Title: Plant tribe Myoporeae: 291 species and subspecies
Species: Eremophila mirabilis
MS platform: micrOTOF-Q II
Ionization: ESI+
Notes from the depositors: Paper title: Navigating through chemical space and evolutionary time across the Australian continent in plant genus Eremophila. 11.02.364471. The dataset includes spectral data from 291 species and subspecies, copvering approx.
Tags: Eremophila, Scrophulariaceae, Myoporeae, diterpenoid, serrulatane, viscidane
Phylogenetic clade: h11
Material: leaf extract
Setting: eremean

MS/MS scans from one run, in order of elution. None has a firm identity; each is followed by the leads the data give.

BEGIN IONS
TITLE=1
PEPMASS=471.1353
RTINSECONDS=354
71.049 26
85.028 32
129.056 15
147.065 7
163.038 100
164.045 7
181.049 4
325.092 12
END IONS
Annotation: Likely metal adduct ion. Confidence 0.58.

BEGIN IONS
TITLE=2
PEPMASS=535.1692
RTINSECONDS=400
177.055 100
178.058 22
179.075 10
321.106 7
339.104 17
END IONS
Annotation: Ion formula probably C22H31O15+. This scan alone may not settle the call. Confidence 0.59.

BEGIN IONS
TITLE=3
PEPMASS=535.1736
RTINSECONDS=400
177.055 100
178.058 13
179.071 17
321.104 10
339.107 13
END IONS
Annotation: Ion formula probably C26H31O12+. This scan alone may not settle the call. Confidence 0.68.

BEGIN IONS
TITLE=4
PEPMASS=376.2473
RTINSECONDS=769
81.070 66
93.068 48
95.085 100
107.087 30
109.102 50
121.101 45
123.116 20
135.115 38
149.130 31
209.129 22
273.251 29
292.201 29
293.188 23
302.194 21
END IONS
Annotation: Ion formula probably C22H34NO4+. Confidence 0.86.

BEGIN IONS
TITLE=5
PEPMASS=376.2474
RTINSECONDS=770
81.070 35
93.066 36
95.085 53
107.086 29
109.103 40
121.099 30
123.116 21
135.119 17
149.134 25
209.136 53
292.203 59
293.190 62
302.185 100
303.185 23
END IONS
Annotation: Ion formula probably C22H34NO4+. This scan alone may not settle the call. Confidence 0.84.

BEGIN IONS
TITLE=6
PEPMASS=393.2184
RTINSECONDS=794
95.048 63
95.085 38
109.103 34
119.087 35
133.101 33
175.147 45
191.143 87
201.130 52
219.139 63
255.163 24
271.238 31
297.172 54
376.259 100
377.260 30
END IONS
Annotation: Ion formula probably C24H29N2O3+. This spectrum alone may not be enough to confirm it. Confidence 0.59.
Structure candidates for C24H28N2O3 [M+H]+, most likely first: Alternarizine A, CC(C)=CCOc1ccc(CC2NC(=O)C(Cc3ccccc3)N(C)C2=O)cc1, p=0.38; other, p=0.62

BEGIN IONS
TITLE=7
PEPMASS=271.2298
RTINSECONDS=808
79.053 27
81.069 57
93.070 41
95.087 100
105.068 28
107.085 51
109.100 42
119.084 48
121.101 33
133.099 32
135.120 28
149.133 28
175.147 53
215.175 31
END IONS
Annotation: Ion formula probably C16H31O3+. Confidence 0.56.

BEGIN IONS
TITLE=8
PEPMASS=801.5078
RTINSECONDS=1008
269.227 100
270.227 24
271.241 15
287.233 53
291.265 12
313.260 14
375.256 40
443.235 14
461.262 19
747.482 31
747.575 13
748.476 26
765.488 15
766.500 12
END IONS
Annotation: Neutral losses: 2 H2O to 765.488, 3 H2O to 747.482. Ion formula probably C46H74O9P+.

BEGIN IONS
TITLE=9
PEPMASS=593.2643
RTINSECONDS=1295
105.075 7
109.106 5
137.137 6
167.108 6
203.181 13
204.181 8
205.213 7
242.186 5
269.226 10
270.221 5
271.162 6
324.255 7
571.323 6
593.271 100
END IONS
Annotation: Ion formula probably C32H42NaO9+. This scan alone may not settle the call.

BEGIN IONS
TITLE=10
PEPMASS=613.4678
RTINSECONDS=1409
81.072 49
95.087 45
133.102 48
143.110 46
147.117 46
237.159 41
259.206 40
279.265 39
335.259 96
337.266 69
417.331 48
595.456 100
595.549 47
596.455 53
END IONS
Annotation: Neutral losses: H2O to 595.456. Ion formula probably C35H65O8+. This scan alone may not settle the call. Confidence 0.71.
Structure candidates for C35H64O8 [M+H]+, most likely first: Annopentocin A, CCCCCCCCCCCCC(O)C(O)CCC(O)C1CCC(CC(O)CCCCCC(O)CC2=CC(C)OC2=O)O1, p=0.20; CCCCCCCCCCCCC(O)C1CCC(C(O)CCCCC(O)CCCCCC(O)CC2=CC(C)(O)OC2=O)O1, p=0.05; Annomuricin B, CCCCCCCCCCCCC(O)C1CCC(C(O)CCCC(O)C(O)CCCCCC(O)CC2=CC(C)OC2=O)O1, p=0.05; CCCCCCCCC(O)C(O)CCC(O)C1CCC(C(O)CCCCCCCCCCC(O)CC2=CC(C)OC2=O)O1, p=0.04; other, p=0.66

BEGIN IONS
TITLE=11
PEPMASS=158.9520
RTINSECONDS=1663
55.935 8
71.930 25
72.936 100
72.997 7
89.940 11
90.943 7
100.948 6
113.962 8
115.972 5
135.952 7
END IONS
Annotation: Likely inorganic or metal-containing ion. Confidence 0.80.

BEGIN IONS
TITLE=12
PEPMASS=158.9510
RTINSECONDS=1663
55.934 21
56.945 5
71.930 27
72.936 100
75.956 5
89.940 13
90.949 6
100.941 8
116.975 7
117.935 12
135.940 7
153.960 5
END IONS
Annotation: Likely inorganic or metal-containing ion. Confidence 0.80.

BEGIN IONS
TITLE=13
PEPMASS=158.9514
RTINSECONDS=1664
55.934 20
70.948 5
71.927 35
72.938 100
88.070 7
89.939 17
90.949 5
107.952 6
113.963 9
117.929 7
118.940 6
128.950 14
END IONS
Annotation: Likely inorganic or metal-containing ion. Confidence 0.80.

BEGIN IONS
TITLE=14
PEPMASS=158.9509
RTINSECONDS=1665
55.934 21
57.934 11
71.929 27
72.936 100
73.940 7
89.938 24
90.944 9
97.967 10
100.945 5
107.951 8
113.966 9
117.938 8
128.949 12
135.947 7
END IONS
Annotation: Likely inorganic or metal-containing ion. Confidence 0.80.

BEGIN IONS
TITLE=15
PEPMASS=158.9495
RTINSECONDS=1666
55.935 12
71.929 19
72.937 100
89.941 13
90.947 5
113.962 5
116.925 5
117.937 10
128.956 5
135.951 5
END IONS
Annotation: Likely inorganic or metal-containing ion. Confidence 0.80.
